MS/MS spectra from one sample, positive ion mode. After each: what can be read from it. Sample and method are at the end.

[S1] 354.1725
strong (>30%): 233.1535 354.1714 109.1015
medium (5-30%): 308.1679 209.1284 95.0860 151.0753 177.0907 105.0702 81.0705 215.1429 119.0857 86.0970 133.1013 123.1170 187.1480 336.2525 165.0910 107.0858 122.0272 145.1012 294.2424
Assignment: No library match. Tentative formulas, best first: C18H28NO4S+ (score 0.81, explains 91%). The first would be C18H27NO4S as [M+H]+. Under C18H28NO4S+: assigned ions: 308.1679 C17H26NO2S+, 233.1535 C15H21O2+, 215.1429 C15H19O+, 187.1480 C14H19+, 177.0907 C11H13O2+, 165.0910 C10H13O2+, 151.0753 C9H11O2+, 145.1012 C11H13+, 133.1013 C10H13+, 123.1170 C9H15+, 122.0272 C3H8NO2S+, 119.0857 C9H11+, 109.1015 C8H13+, 107.0858 C8H11+, 105.0702 C8H9+, 95.0860 C7H11+, 86.0970 C5H12N+, 81.0705 C6H9+. Mass differences fit CH2O2 to 308.1679. Retention time: 9.3 min.

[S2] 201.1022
strong (>30%): 144.0807 [C10H10N+]
medium (5-30%): 119.0857 [C9H11+] 147.1167 105.0702 [C8H9+] 95.0859 133.1012 [C10H13+] 121.0285 105.0338 [C7H5O+] 161.0709 [C9H9N2O+] 109.1014 81.0704 [C6H9+] 107.0858 [C8H11+] 161.1326 91.0546 [C7H7+] 175.0872 [C10H11N2O+]
weak (<5%): 185.1323 117.0701 [C9H9+] 145.1011 [C11H13+] 121.1012 93.0703 [C7H9+] 158.0963 186.0910
Assignment: Best ion formula, uncertain: C12H13N2O+. (p = 0.77). Retention time: 9.3 min.

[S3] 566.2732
strong (>30%): 159.1169 [C12H15+] 187.1117 [C13H15O+] 172.0882 [C12H12O+•] 98.0605 [C5H8NO+]
medium (5-30%): 169.1013 [C13H13+] 107.0859 [C8H11+] 131.0856 [C10H11+] 144.0931 [C11H12+•] 105.0703 [C8H9+] 159.0805 [C11H11O+] 566.2732 [C30H41NNaO8+ precursor] 239.1061 [C16H15O2+] 430.1844 [C21H29NNaO7+] 119.0860 [C9H11+] 255.1008 85.0652 [C5H9O+] 79.0549 [C6H7+] 96.0449 [C5H6NO+] 154.0773 117.0702 [C9H9+] 204.1383 [C13H18NO+] 129.0699 [C10H9+]
Assignment: Best ion formula, uncertain: C30H41NNaO8+. This ion alone may not settle the call. (p = 0.72). Retention time: 9.3 min.

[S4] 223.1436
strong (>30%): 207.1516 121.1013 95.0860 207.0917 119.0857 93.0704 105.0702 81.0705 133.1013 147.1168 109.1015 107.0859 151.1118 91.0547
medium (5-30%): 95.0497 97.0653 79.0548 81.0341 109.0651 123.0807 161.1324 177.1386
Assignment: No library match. No confident formula. Mass differences fit CH2O2 to 177.1386. By mass alone: 151.1118 C10H15O+, 147.1168 C11H15+, 133.1013 C10H13+, 123.0807 C8H11O+, 121.1013 C9H13+, 119.0857 C9H11+, 109.1015 C8H13+, 109.0651 C7H9O+, 107.0859 C8H11+, 105.0702 C8H9+, 97.0653 C6H9O+, 95.0860 C7H11+, 95.0497 C6H7O+, 93.0704 C7H9+, 91.0547 C7H7+, 81.0705 C6H9+, 81.0341 C5H5O+, 79.0548 C6H7+. Retention time: 9.3 min.

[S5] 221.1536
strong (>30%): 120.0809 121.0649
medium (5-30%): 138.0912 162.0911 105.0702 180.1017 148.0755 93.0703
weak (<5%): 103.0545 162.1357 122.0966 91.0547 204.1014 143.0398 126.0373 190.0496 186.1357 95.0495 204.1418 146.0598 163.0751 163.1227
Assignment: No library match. No confident formula. By mass alone: 162.0911 C10H12NO+, 148.0755 C9H10NO+, 121.0649 C8H9O+, 105.0702 C8H9+, 93.0703 C7H9+. Retention time: 9.4 min.

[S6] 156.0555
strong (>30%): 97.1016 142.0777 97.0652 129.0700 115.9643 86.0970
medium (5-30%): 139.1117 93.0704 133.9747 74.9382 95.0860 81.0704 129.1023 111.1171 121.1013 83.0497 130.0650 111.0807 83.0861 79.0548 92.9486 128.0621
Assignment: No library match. No confident formula. By mass alone: 93.0704 C7H9+, 83.0497 C5H7O+, 79.0548 C6H7+. Retention time: 9.4 min.

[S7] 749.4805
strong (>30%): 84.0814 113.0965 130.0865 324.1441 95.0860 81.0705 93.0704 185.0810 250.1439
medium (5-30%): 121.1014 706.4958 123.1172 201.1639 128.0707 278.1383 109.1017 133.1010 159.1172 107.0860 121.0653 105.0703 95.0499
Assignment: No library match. No confident formula. By mass alone: 159.1172 C12H15+, 133.1010 C10H13+, 130.0865 C6H12NO2+, 128.0707 C6H10NO2+, 123.1172 C9H15+, 121.1014 C9H13+, 121.0653 C8H9O+, 113.0965 C7H13O+, 109.1017 C8H13+, 107.0860 C8H11+, 105.0703 C8H9+, 95.0860 C7H11+, 93.0704 C7H9+, 84.0814 C5H10N+, 81.0705 C6H9+. Retention time: 9.4 min.

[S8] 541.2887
strong (>30%): 480.2719 [C27H39NNaO5+] 541.2886 [C28H42N2NaO7+ precursor]
medium (5-30%): 107.0835 497.2983 [C27H42N2NaO5+] 93.0681 189.1274 [C13H17O+] 161.1296 119.0832 450.2607 188.1068 [C12H14NO+]
weak (<5%): 105.0679 448.2467 [C26H35NNaO4+] 133.0986 86.0948 243.1499 341.1603 91.0525 93.0747 131.0833 466.2553 79.0528 161.0935
Assignment: [M+Na]+ of C28H42N2O7; a weak lead is COC1CCC=C(C)C(=O)Nc2ccc(O)c(c2)CC(C)CC(OC)C(O)C(C)C=C(C)C1OC(N)=O or something close to it. (p = 0.51). Retention time: 9.4 min.

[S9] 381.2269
strong (>30%): 289.1796 [C18H25O3+] 381.2277 [C21H33O6+ precursor] 95.0860 [C7H11+] 81.0705 [C6H9+] 107.0859 [C8H11+] 93.0704 [C7H9+] 109.0652 [C7H9O+]
medium (5-30%): 119.0856 [C9H11+] 105.0702 [C8H9+] 271.1690 [C18H23O2+] 235.1690 [C15H23O2+] 79.0548 [C6H7+] 91.0547 [C7H7+] 133.1012 [C10H13+] 261.1848 [C17H25O2+] 131.0857 [C10H11+] 121.1013 [C9H13+] 145.1011 [C11H13+] 135.0805 [C9H11O+] 109.1015 [C8H13+] 233.1535 [C15H21O2+] 159.0804 [C11H11O+]
Assignment: Best ion formula, uncertain: C21H33O6+. This scan alone may not settle the call. (p = 0.71). Retention time: 9.4 min.

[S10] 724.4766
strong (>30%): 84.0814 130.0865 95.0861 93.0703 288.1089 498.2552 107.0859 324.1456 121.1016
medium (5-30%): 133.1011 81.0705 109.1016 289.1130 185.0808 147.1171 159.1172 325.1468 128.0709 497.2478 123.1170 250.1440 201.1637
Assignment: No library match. Tentative formulas, best first: C36H71NO11P+ (score 0.16, explains 91%). By mass alone: 159.1172 C12H15+, 147.1171 C11H15+, 133.1011 C10H13+, 130.0865 C6H12NO2+, 128.0709 C6H10NO2+, 123.1170 C9H15+, 121.1016 C9H13+, 109.1016 C8H13+, 107.0859 C8H11+, 95.0861 C7H11+, 93.0703 C7H9+, 84.0814 C5H10N+, 81.0705 C6H9+. Retention time: 9.4 min.

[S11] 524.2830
strong (>30%): 236.0918 [C12H14NO4+] 152.0343 [C7H6NO3+] 268.1178 [C13H18NO5+] 208.0969 [C11H14NO3+] 107.0859 [C8H11+]
medium (5-30%): 95.0861 [C7H11+] 178.0862 [C10H12NO2+] 192.1021 [C11H14NO2+] 93.0704 [C7H9+] 189.1276 [C13H17O+] 124.0395 [C6H6NO2+] 238.1074 [C12H16NO4+] 207.1378 [C13H19O2+] 161.1324 [C12H17+] 190.0863 [C11H12NO2+] 206.0812 [C11H12NO3+] 119.0857 [C9H11+] 218.0809 [C12H12NO3+] 250.1077 [C13H16NO4+] 176.0702 [C10H10NO2+] 154.0500 [C7H8NO3+] 133.1015 [C10H13+]
Assignment: Best ion formula, uncertain: C27H42NO9+. This scan alone may not settle the call. (p = 0.89). Retention time: 9.5 min.

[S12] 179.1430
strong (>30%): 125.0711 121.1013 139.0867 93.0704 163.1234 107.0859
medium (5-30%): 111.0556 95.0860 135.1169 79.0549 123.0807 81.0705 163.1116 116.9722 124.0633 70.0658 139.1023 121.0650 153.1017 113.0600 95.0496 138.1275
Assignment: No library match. No confident formula. Mass differences fit C4H8 to 123.0807. By mass alone: 163.1234 C10H15N2+, 163.1116 C11H15O+, 138.1275 C9H16N+, 135.1169 C10H15+, 123.0807 C8H11O+, 121.1013 C9H13+, 121.0650 C8H9O+, 107.0859 C8H11+, 95.0860 C7H11+, 95.0496 C6H7O+, 93.0704 C7H9+, 81.0705 C6H9+, 79.0549 C6H7+. Retention time: 9.5 min.

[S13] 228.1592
strong (>30%): 109.1015 [C8H13+]
medium (5-30%): 183.1574 166.1307 173.1173 [C9H17O3+] 148.1201 194.1257 81.0704 [C6H9+] 124.1203 100.0396 [C4H6NO2+] 165.1476 95.0860 [C7H11+] 155.1066 [C9H15O2+] 114.0916 [C6H12NO+] 108.0891 119.0857 [C9H11+] 91.0547 [C7H7+] 107.0858 [C8H11+] 115.0950 110.1048 70.0738 83.0860 [C6H11+] 184.1418
Assignment: Best ion formula, uncertain: C12H22NO3+. (p = 0.77). Retention time: 9.5 min.

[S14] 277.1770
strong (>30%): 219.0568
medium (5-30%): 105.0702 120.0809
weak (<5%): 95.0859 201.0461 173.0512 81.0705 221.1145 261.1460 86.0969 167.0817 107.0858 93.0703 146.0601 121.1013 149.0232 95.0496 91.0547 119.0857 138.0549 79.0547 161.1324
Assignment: Best ion formula, uncertain: C15H26NaO3+. Much of the strong signal is not assigned to this ion. Retention time: 9.5 min.

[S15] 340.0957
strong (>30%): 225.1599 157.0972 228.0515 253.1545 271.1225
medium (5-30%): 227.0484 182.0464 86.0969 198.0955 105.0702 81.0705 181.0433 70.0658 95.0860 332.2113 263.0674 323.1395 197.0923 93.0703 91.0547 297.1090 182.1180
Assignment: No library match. No confident formula. By mass alone: 157.0972 C7H13N2O2+, 105.0702 C8H9+, 95.0860 C7H11+, 93.0703 C7H9+, 91.0547 C7H7+, 86.0969 C5H12N+, 81.0705 C6H9+. Retention time: 9.6 min.

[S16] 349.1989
strong (>30%): 93.0704 [C7H9+] 95.0860 [C7H11+] 81.0705 [C6H9+] 105.0703 [C8H9+] 91.0547 [C7H7+] 107.0859 [C8H11+] 277.2162 79.0548 [C6H7+] 119.0858 [C9H11+] 109.1016 [C8H13+] 121.1013 [C9H13+] 133.1013 [C10H13+] 333.2059 95.0496 [C6H7O+] 147.1166 [C11H15+] 315.1957 131.0856 [C10H11+] 123.0919 99.0809 [C6H11O+] 137.0961 [C9H13O+] 161.1325 [C12H17+] 135.1169 [C10H15+]
Assignment: Best ion formula, uncertain: C18H30NaO5+. This spectrum alone may not be enough to confirm it. (p = 0.59). Retention time: 9.6 min.

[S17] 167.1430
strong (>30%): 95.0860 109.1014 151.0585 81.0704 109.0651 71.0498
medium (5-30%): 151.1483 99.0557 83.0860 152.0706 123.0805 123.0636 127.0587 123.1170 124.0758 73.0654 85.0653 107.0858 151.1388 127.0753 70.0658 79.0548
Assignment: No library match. No confident formula. By mass alone: 151.1483 C11H19+, 123.1170 C9H15+, 123.0805 C8H11O+, 109.1014 C8H13+, 109.0651 C7H9O+, 107.0858 C8H11+, 95.0860 C7H11+, 85.0653 C5H9O+, 83.0860 C6H11+, 81.0704 C6H9+, 79.0548 C6H7+, 73.0654 C4H9O+, 71.0498 C4H7O+. Retention time: 9.6 min.

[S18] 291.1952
strong (>30%): 252.1674 275.2003 95.0859 [C7H11+] 107.0859 [C8H11+] 81.0704 [C6H9+] 109.1014 [C8H13+] 93.0703 [C7H9+] 105.0702 [C8H9+] 121.1013 [C9H13+]
medium (5-30%): 145.1011 [C11H13+] 119.0857 [C9H11+] 79.0548 [C6H7+] 133.1012 [C10H13+] 91.0547 [C7H7+] 149.0960 [C10H13O+] 151.1117 [C10H15O+] 131.0856 [C10H11+] 257.1897 147.1167 [C11H15+] 251.1639 [C15H23O3+] 159.1168 [C12H15+] 125.0963 [C8H13O+]
Assignment: The ion is C18H27O3+. (p = 0.99). Retention time: 9.6 min.

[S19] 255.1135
strong (>30%): 237.1019 [C15H13N2O+] 199.0534 255.1132 [C15H15N2O2+ precursor] 185.0710 [C11H9N2O+] 227.1181 [C14H15N2O+] 170.0963 [C12H12N+]
medium (5-30%): 182.0963 [C13H12N+] 70.0658 [C4H8N+] 91.0547 [C7H7+] 199.0747 [C13H11O2+] 210.0911 [C14H12NO+] 137.0233 80.0500 [C5H6N+] 130.0686 125.0710 [C6H9N2O+] 227.0692 201.0692 108.0447 [C6H6NO+] 120.0810 [C8H10N+] 156.0477 81.0704 [C6H9+] 213.0664 [C12H9N2O2+]
Assignment: C15H15N2O2+; most likely C15H14N2O2 as [M+H]+. No structure assigned. (p = 0.71). Retention time: 9.7 min.

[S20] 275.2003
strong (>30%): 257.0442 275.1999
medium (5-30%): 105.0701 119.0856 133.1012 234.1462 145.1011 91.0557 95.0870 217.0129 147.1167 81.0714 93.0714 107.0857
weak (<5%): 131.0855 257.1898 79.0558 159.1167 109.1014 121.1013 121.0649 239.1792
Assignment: The ion is C18H27O2+. Much of the strong signal is not assigned to this ion. Retention time: 9.7 min.

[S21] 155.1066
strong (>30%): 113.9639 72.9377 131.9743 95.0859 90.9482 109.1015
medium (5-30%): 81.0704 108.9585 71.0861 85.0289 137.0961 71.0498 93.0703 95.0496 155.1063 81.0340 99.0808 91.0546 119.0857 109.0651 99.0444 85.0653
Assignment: C9H15O2+; most likely C9H14O2 as [M+H]+. No structure assigned. Much of the strong signal is not assigned to this ion. Retention time: 9.7 min.

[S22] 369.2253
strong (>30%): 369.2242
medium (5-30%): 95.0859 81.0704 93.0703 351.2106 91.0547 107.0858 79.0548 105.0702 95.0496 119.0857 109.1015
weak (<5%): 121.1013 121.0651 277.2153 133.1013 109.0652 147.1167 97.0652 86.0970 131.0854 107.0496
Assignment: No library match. No confident formula. By mass alone: 147.1167 C11H15+, 133.1013 C10H13+, 131.0854 C10H11+, 121.1013 C9H13+, 121.0651 C8H9O+, 119.0857 C9H11+, 109.1015 C8H13+, 109.0652 C7H9O+, 107.0858 C8H11+, 107.0496 C7H7O+, 105.0702 C8H9+, 97.0652 C6H9O+, 95.0859 C7H11+, 95.0496 C6H7O+, 93.0703 C7H9+, 91.0547 C7H7+, 86.0970 C5H12N+, 81.0704 C6H9+, 79.0548 C6H7+. Retention time: 9.7 min.

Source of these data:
Mass spectrometer: Q Exactive
This injection: run type: medium control; medium: MYM; extract: methanol
Title: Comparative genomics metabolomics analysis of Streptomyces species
